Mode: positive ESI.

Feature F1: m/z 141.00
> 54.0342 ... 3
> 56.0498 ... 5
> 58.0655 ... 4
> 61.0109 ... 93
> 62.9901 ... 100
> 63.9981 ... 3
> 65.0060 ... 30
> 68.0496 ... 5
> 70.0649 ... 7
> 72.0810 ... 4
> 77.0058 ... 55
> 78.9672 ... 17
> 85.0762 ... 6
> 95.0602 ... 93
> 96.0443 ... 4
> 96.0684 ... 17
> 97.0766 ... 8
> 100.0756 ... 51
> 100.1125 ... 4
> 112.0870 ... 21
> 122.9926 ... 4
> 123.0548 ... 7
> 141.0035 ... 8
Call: Unknown. Observed at 7.5 min.

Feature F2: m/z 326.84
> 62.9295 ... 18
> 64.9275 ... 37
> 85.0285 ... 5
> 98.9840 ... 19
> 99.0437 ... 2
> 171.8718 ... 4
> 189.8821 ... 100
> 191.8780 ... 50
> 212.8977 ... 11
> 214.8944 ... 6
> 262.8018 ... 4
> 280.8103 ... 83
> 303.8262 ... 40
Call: Likely inorganic or metal-containing ion. Confidence 0.80. Observed at 7.5 min.

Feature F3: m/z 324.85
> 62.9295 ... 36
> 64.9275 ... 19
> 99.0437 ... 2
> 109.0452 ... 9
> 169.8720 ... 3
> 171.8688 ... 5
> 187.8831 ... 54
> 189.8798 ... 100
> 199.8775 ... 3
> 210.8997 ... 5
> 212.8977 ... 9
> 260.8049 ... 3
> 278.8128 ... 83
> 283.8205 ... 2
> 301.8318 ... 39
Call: Likely inorganic or metal-containing ion. Confidence 0.80. Observed at 7.4 min.

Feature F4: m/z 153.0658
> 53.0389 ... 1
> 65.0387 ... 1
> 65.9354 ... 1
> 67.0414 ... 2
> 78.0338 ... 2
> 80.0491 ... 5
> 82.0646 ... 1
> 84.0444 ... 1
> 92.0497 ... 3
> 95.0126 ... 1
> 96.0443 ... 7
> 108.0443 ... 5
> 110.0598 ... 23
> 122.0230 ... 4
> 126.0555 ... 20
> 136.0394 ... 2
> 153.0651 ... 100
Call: Fragments with one fitting formula: 110.0598 C6H8NO+, 108.0443 C6H6NO+, 96.0443 C5H6NO+, 95.0126 C5H3O2+, 92.0497 C6H6N+, 84.0444 C4H6NO+, 80.0491 C5H6N+, 78.0338 C5H4N+, 65.0387 C5H5+, 53.0389 C4H5+. Observed at 7.4 min.

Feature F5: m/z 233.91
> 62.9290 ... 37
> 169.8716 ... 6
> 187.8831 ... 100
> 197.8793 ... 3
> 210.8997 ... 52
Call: Likely inorganic or metal-containing ion. Confidence 0.80. Observed at 7.4 min.

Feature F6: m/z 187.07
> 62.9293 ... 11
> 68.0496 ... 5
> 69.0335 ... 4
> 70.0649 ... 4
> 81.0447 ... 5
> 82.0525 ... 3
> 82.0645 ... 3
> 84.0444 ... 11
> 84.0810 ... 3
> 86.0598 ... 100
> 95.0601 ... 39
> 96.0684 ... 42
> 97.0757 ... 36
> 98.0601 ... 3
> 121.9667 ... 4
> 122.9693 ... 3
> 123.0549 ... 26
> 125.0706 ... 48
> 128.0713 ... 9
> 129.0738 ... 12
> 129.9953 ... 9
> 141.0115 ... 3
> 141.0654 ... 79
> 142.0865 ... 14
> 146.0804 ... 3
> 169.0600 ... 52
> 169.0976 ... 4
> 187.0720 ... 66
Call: Fragments with one fitting formula: 141.0654 C6H9N2O2+, 125.0706 C6H9N2O+, 123.0549 C6H7N2O+, 97.0757 C5H9N2+, 95.0601 C5H7N2+, 86.0598 C4H8NO+, 84.0444 C4H6NO+, 68.0496 C4H6N+. Observed at 7.5 min.

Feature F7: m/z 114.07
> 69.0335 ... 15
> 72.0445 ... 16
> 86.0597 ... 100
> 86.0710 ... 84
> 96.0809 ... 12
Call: No confident match or formula. Observed at 7.5 min.

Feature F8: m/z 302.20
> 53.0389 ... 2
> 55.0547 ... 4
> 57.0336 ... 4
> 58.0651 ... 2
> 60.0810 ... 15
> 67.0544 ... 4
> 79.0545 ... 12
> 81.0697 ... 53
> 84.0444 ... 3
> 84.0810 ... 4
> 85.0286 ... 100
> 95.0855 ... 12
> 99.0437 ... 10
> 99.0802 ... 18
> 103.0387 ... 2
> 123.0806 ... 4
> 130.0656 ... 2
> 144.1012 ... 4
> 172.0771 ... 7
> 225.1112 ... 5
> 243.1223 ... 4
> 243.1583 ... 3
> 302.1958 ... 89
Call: Fragments with one fitting formula: 99.0802 C6H11O+, 99.0437 C5H7O2+, 95.0855 C7H11+, 85.0286 C4H5O2+, 81.0697 C6H9+, 79.0545 C6H7+, 60.0810 C3H10N+. Possible markers: 85.0286 (the acylcarnitine marker). Observed at 7.5 min.

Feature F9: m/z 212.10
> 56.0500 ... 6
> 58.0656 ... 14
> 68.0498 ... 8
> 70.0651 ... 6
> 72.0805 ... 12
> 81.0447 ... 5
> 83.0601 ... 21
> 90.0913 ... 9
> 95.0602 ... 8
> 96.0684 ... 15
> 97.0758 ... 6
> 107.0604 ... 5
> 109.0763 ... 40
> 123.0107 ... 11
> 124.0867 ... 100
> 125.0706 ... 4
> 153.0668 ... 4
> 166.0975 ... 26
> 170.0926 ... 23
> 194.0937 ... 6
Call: Fragments with one fitting formula: 170.0926 C7H12N3O2+, 97.0758 C5H9N2+, 90.0913 C4H12NO+, 83.0601 C4H7N2+, 72.0805 C4H10N+, 70.0651 C4H8N+, 68.0498 C4H6N+. Observed at 7.4 min.

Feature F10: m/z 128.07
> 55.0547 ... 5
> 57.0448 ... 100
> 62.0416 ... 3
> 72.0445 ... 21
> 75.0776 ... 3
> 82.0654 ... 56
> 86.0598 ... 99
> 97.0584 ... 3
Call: Fragments with one fitting formula: 86.0598 C4H8NO+, 82.0654 C5H8N+, 72.0445 C3H6NO+, 57.0448 C2H5N2+. Observed at 7.6 min.

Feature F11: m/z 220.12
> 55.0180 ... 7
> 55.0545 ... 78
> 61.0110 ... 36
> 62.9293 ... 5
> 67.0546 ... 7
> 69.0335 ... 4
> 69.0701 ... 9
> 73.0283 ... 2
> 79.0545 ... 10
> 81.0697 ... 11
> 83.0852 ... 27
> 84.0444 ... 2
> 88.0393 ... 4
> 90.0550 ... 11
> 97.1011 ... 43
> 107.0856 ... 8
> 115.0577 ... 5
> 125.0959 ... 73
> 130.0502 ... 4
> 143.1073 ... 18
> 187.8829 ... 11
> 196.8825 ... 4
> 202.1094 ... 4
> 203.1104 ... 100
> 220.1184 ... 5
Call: Fragments with one fitting formula: 125.0959 C8H13O+, 97.1011 C7H13+, 90.0550 C3H8NO2+, 83.0852 C6H11+, 81.0697 C6H9+, 69.0701 C5H9+, 67.0546 C5H7+, 55.0545 C4H7+, 55.0180 C3H3O+. Observed at 7.3 min.

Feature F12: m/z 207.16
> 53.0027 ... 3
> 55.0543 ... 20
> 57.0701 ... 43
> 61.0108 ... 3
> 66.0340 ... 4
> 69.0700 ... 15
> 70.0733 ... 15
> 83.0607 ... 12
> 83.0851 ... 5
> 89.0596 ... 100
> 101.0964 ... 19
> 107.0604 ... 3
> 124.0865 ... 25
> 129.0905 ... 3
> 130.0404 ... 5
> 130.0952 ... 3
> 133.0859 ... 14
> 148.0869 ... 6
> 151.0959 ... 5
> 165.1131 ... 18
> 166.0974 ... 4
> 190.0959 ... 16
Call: Fragments with one fitting formula: 165.1131 C8H13N4+, 148.0869 C8H10N3+, 133.0859 C6H13O3+, 124.0865 C6H10N3+, 101.0964 C6H13O+, 89.0596 C4H9O2+, 83.0607 C4H7N2+, 57.0701 C4H9+. Possible markers: 89.0596 (polyethylene glycol unit). Observed at 7.3 min.

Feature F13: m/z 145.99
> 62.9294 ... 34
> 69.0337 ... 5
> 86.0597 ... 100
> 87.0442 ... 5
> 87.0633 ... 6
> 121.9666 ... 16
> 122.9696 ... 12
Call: Likely inorganic or metal-containing ion. This scan alone may not settle the call. Confidence 0.78. Observed at 7.4 min.

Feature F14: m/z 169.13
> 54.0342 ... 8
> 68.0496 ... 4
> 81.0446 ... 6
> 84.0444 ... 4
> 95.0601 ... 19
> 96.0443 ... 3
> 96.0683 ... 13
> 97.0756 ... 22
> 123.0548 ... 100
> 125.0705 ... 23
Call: Fragments with one fitting formula: 97.0756 C5H9N2+, 95.0601 C5H7N2+. Observed at 7.6 min.

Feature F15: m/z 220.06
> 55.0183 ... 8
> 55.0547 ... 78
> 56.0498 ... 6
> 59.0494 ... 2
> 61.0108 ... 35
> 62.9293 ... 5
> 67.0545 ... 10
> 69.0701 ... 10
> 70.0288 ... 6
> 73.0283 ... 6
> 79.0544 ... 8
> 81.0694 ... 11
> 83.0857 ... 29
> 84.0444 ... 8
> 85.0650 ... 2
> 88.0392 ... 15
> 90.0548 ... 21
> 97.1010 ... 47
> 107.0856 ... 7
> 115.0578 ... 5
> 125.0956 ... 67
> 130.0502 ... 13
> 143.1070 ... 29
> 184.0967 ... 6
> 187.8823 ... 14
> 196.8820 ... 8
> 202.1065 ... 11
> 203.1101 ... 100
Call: Fragments with one fitting formula: 130.0502 C5H8NO3+, 88.0392 C3H6NO2+, 84.0444 C4H6NO+, 79.0544 C6H7+, 73.0283 C3H5O2+, 70.0288 C3H4NO+, 69.0701 C5H9+, 67.0545 C5H7+, 56.0498 C3H6N+, 55.0183 C3H3O+. Observed at 7.4 min.

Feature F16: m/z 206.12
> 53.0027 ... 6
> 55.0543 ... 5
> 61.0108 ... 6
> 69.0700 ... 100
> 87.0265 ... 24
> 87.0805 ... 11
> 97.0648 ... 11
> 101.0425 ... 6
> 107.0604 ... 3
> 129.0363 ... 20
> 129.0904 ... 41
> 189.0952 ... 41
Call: Fragments with one fitting formula: 87.0805 C5H11O+, 69.0700 C5H9+, 55.0543 C4H7+. Observed at 7.3 min.

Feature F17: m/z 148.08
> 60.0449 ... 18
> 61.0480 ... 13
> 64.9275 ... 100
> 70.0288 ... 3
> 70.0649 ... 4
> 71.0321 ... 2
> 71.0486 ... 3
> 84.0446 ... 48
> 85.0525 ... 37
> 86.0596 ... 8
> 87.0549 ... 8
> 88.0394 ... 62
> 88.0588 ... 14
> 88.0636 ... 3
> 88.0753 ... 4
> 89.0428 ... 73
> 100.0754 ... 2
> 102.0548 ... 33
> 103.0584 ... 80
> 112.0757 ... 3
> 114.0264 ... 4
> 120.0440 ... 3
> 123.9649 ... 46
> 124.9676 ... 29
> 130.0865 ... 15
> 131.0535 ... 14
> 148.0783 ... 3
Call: Tentative composition C5H11N2O3+. The selected precursor is its M+1 isotope peak. Observed at 7.6 min.

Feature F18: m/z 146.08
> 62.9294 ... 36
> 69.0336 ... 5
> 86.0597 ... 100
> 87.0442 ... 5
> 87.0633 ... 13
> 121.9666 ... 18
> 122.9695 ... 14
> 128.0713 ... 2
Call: Fragments with one fitting formula: 87.0442 C4H7O2+, 86.0597 C4H8NO+. Observed at 7.3 min.

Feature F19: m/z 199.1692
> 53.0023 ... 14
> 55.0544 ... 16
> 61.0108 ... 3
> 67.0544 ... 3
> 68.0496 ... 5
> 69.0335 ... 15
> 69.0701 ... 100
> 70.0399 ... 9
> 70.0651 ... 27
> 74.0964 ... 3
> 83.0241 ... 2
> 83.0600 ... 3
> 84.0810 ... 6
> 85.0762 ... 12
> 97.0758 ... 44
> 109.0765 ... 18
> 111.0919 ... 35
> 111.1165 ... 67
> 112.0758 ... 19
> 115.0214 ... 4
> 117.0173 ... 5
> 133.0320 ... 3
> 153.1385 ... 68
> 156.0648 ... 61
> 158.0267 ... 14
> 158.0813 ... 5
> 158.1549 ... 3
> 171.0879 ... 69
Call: Fragments with one fitting formula: 153.1385 C9H17N2+, 111.1165 C8H15+, 69.0701 C5H9+, 69.0335 C4H5O+, 55.0544 C4H7+. Observed at 7.5 min.

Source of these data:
Species: Homo sapiens
Mass spectrometer: Q Exactive
Study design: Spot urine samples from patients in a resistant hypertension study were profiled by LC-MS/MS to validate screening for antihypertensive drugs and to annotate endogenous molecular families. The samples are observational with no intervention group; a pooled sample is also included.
Sample: method: pHILIC, Q Exactive, positive mode MS/MS; smoking: NonSmoker; extract: chloroform/methanol/water (1:3:1); material: urine; clinical group: resistant hypertension patients
Project: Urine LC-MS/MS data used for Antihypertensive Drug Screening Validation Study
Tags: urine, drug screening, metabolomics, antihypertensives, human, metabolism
